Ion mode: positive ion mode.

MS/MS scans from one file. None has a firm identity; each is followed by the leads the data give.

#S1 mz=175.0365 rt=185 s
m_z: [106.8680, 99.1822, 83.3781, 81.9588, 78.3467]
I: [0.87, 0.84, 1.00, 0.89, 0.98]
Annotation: The ion is C8H8NaO3+. Another ion of the same compound would help confirm this. Much of the strong signal is not assigned to this ion.

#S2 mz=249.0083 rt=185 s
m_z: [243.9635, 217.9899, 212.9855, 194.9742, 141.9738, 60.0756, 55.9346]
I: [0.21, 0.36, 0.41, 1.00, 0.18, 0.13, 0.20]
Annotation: Likely inorganic or metal-containing ion.

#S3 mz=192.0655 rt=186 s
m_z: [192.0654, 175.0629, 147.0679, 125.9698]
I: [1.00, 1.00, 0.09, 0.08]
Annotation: Likely formula C10H9NO3 ([M+H]+, ion C10H10NO3+).
Ranked candidates for C10H9NO3 [M+H]+: methyl 1-oxido-1H-indol-1-ium-6-carboxylate, COC(=O)c1ccc2c(c1)[NH+]([O-])C=C2, p=6% | 2-ethyl-6-nitro-1-benzofuran, CCc1cc2ccc([N+](=O)[O-])cc2o1, p=5% | 2,4-dihydroxy-6-methylisoquinolin-3-one, Cc1ccc2cn(O)c(=O)c(O)c2c1, p=3% | something else, p=86%
Peak formulas, by exact mass: 192.0654 = C10H10NO3+ (precursor) | 175.0629 = C10H9NO2+•

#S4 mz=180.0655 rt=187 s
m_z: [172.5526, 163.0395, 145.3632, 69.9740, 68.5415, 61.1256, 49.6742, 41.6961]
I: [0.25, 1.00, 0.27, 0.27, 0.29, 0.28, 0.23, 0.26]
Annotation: The ion is C9H10NO3+. A better scan would help confirm this. Much of the strong signal is not assigned to this ion.

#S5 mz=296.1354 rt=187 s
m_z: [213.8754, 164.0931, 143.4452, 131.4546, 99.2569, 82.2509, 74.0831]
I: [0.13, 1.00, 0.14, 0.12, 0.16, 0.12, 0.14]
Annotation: Likely formula C12H17N5O4 ([M+H]+, ion C12H18N5O4+). Likely class: Purine nucleosides.
Ranked candidates for C12H17N5O4 [M+H]+: N6,N6-Dimethyladenosine, CN(C)c1ncnc2c1ncn2C1OC(CO)C(O)C1O, p=37% | n6-ethyladenosine, CCNc1ncnc2c1ncn2C1OC(CO)C(O)C1O, p=4% | something else, p=59%
Peak formulas, by exact mass: 164.0931 = C7H10N5+ (C5H8O4 lost)

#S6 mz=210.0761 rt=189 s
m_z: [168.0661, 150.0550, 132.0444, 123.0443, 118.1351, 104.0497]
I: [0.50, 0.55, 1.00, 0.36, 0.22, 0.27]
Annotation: Likely formula C10H11NO4 ([M+H]+, ion C10H12NO4+).
Peak formulas, by exact mass: 168.0661 = C8H10NO3+ (C2H2O lost) | 150.0550 = C8H8NO2+ (C2H4O2 lost) | 132.0444 = C8H6NO+ (C2H6O3 lost) | 123.0443 = C7H7O2+ (C3H5NO2 lost) | 104.0497 = C7H6N+ (C3H6O4 lost)

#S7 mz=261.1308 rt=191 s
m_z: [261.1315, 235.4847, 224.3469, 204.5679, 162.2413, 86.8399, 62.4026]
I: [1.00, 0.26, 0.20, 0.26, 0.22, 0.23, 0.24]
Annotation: The ion is C10H22NaO6+. Another ion of the same compound would help confirm this. Much of the strong signal is not assigned to this ion.

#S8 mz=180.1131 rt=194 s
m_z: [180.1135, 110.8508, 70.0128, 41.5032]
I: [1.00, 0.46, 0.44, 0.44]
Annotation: The ion is C9H14N3O+. Possibly formed in the source. Much of the strong signal is not assigned to this ion.
